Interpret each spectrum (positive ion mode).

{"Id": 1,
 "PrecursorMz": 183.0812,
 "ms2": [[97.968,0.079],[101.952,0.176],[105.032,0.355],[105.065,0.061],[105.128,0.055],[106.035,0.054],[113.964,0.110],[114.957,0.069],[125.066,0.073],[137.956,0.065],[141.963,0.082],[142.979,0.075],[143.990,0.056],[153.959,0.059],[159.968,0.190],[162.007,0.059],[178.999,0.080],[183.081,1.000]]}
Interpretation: Tentative composition C13H11O+. A better scan would help confirm this. Eluted at 5.1 min.

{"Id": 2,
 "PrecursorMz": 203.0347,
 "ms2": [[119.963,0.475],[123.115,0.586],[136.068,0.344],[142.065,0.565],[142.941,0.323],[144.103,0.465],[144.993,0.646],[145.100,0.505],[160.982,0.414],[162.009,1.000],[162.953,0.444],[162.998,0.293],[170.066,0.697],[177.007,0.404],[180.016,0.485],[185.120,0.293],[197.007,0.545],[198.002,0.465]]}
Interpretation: Formula: undetermined. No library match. Eluted at 5.1 min.

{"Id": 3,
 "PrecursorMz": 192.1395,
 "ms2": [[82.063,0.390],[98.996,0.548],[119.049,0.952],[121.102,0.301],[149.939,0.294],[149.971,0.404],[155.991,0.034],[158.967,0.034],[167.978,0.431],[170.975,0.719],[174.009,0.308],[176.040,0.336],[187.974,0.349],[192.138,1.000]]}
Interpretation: Tentative composition C12H18NO+. Much of the strong signal is not assigned to this ion. Eluted at 5.5 min.

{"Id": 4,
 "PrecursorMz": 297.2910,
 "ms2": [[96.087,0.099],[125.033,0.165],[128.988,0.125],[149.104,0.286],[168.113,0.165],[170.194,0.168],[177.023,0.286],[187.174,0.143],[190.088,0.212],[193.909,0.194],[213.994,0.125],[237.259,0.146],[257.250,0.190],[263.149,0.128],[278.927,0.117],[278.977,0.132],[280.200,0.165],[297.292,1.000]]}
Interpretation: Tentative composition C18H37N2O+. A better scan would help confirm this. Much of the strong signal is not assigned to this ion. Eluted at 5.7 min.

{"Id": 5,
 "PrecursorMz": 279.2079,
 "ms2": [[107.967,0.075],[149.019,0.072],[163.113,0.183,"C11H15O+"],[166.049,0.064],[180.917,0.082],[203.143,0.057,"C14H19O+"],[204.150,0.078],[215.051,0.080],[219.175,1.000,"C15H23O+"],[219.216,0.070],[220.180,0.153],[220.207,0.054,"C15H26N+"],[220.943,0.072],[223.114,0.070],[251.105,0.054],[253.936,0.078],[262.189,0.062],[279.206,0.130,"precursor"]]}
Interpretation: Ion C16H27N2O2+, likely [M+H]+ of C16H26N2O2; structure open. Estimated probability 0.81. Eluted at 5.8 min.

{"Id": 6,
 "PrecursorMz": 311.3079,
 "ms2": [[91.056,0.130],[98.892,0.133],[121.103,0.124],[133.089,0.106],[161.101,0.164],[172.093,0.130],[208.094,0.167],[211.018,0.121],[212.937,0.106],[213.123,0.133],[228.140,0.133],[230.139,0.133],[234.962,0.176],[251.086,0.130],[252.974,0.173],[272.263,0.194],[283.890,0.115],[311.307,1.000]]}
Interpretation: Tentative composition C19H39N2O+. A better scan would help confirm this. Much of the strong signal is not assigned to this ion. Eluted at 6.0 min.

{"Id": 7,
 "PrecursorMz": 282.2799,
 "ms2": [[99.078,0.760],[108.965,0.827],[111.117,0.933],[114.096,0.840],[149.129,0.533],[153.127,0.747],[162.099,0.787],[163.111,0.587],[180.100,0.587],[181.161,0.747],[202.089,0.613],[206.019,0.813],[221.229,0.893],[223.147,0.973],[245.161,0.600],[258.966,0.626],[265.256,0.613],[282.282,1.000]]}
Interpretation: Tentative composition C18H36NO+. Much of the strong signal is not assigned to this ion. Eluted at 6.1 min.

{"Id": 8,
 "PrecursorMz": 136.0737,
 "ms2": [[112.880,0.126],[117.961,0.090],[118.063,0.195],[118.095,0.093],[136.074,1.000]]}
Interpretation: Tentative composition C6H11NNaO+. Eluted at 6.3 min.

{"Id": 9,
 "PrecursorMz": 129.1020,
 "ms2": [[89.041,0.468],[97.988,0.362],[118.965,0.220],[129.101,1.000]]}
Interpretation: Tentative composition C6H13N2O+. A better scan would help confirm this. Eluted at 6.3 min.

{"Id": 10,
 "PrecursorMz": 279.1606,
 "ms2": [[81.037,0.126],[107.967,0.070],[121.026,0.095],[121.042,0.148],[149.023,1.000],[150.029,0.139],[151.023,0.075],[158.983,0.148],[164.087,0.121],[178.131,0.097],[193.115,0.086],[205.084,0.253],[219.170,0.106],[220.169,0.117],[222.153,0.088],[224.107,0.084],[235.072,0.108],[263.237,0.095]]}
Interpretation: [M+H]+ of C16H22O4; a weak lead is Dibutyl phthalate, CCCCOC(=O)c1ccccc1C(=O)OCCCC or something close to it. Eluted at 6.4 min.

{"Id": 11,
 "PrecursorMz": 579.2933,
 "ms2": [[203.011,0.063],[266.062,0.076],[301.144,1.000],[301.183,0.049,"C19H25O3+"],[302.144,0.307],[302.205,0.055],[303.150,0.120],[310.862,0.057],[310.928,0.064],[320.160,0.052],[336.135,0.054],[362.812,0.049],[382.200,0.052],[397.946,0.056],[410.758,0.047],[420.188,0.053],[433.091,0.047],[470.357,0.047]]}
Interpretation: Ion C32H44NaO8+, likely [2M+Na]+ of C16H22O4; structure open. This ion alone may not settle the call. Estimated probability 0.79. Eluted at 6.5 min.

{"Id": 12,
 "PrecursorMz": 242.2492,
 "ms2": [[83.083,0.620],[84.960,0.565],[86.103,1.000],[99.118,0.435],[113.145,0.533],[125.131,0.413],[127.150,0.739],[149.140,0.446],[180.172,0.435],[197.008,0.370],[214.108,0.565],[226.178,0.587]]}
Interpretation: The ion is C15H32NO+. A better scan would help confirm this. Much of the strong signal is not assigned to this ion. Eluted at 6.7 min.

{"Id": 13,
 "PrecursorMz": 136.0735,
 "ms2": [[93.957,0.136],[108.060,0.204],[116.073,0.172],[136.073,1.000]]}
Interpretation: Tentative composition C6H11NNaO+. A better scan would help confirm this. Eluted at 6.9 min.

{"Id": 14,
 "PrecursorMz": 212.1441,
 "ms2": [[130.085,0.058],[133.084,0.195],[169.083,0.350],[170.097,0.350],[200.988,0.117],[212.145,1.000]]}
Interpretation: Tentative composition C15H18N+. A better scan would help confirm this. Eluted at 7.1 min.

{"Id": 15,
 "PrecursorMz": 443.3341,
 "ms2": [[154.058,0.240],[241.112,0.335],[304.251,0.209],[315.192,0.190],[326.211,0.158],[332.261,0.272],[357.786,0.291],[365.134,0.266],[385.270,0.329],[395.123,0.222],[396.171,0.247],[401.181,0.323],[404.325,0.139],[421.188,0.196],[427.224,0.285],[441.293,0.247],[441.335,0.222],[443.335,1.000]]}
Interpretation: The ion is C23H48NaO6+. This ion alone may not settle the call. Much of the strong signal is not assigned to this ion. Eluted at 7.1 min.

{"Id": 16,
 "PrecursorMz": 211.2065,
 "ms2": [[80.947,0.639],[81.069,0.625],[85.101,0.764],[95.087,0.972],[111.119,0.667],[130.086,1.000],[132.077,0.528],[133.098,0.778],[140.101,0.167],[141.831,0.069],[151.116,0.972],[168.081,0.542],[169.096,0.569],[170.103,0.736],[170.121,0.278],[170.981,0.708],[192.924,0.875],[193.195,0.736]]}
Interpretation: Tentative composition C14H27O+. A better scan would help confirm this. Much of the strong signal is not assigned to this ion. Eluted at 7.1 min.

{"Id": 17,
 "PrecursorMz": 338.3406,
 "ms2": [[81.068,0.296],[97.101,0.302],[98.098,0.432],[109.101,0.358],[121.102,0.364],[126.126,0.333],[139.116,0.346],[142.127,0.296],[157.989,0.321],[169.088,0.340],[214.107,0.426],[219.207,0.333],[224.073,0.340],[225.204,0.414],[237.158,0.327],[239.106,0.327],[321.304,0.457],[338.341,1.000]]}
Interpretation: Tentative composition C22H44NO+. A better scan would help confirm this. Much of the strong signal is not assigned to this ion. Eluted at 7.3 min.

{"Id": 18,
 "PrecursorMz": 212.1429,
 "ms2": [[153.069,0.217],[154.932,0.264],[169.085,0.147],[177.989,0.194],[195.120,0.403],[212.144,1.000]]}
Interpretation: Tentative composition C15H18N+. A better scan would help confirm this. Eluted at 7.4 min.

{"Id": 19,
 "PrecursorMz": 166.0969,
 "ms2": [[81.948,0.043],[109.074,0.025],[121.027,0.107],[124.087,0.658,"C6H10N3+"],[125.070,0.128,"C6H9N2O+"],[125.091,0.202],[125.985,0.095],[143.052,0.064],[143.993,0.097],[146.079,0.151],[166.097,1.000,"precursor"]]}
Interpretation: Ion C8H12N3O+, likely [M+H]+ of C8H11N3O; structure open. A better scan would help confirm this. Estimated probability 0.70. Eluted at 7.5 min.
Ranked candidates for C8H11N3O [M+H]+: N-(2,5-dimethylpyrimidin-4-yl)acetamide, CC(=O)Nc1nc(C)ncc1C (in silico), p=6%; CC(=O)Nc1cnc(C)nc1C (in silico), p=3%; CC(=O)Nc1nc(C)cnc1C (in silico), p=3%; something else, p=88%

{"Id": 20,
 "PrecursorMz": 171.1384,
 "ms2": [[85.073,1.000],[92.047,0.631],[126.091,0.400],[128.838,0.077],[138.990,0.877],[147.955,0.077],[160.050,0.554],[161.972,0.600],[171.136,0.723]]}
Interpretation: Tentative composition C10H19O2+. Much of the strong signal is not assigned to this ion. Eluted at 7.6 min.

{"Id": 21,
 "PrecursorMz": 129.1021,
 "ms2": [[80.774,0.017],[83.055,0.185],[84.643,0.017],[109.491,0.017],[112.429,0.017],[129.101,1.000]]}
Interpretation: The ion is C6H13N2O+. A better scan would help confirm this. Eluted at 7.7 min.

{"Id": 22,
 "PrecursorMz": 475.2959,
 "ms2": [[185.887,0.134],[233.033,0.117],[251.048,0.305],[253.048,0.157],[307.109,0.399,"C16H20O4P+"],[307.156,0.114],[308.928,0.114],[319.146,0.148,"C18H24O3P+"],[363.173,1.000,"C20H28O4P+"],[365.246,0.131],[381.236,0.128],[419.239,0.413,"C24H36O4P+"],[420.237,0.142],[431.372,0.202],[439.260,0.131],[472.440,0.131],[473.343,0.188],[475.293,0.442,"precursor"]]}
Interpretation: Tentative composition C28H44O4P+. A better scan would help confirm this. Estimated probability 0.71. Eluted at 7.7 min.
Ranked candidates for C28H43O4P [M+H]+: CC(C)(C)CC(C)(C)c1ccc(OP(=O)(O)Oc2ccc(C(C)(C)CC(C)(C)C)cc2)cc1, p=9%; bis(2,4-ditert-butylphenyl) hydrogen phosphate, CC(C)(C)c1ccc(OP(=O)(O)Oc2ccc(C(C)(C)C)cc2C(C)(C)C)c(C(C)(C)C)c1, p=4%; something else, p=87%

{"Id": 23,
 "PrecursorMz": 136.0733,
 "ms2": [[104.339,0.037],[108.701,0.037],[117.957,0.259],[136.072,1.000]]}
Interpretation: The ion is C6H11NNaO+. This ion alone may not settle the call. Eluted at 7.7 min.

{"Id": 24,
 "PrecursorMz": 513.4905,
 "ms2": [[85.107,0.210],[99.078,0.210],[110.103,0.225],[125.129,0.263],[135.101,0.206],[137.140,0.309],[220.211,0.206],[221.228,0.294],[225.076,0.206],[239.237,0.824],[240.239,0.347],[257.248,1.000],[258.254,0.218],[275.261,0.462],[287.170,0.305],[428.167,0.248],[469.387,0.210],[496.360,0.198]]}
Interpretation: Tentative composition C32H65O4+. Much of the strong signal is not assigned to this ion. Eluted at 7.8 min.

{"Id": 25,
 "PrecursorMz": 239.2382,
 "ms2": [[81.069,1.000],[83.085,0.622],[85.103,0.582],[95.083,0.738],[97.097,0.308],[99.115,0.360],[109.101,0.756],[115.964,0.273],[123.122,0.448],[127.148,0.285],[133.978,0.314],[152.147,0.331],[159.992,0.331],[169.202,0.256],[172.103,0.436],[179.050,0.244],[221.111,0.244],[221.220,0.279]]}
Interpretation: Tentative composition C16H31O+. Much of the strong signal is not assigned to this ion. Eluted at 7.8 min.

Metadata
MS platform: maXis
Run type: blank
Method: C18 reversed-phase, positive mode, maXis
Dataset: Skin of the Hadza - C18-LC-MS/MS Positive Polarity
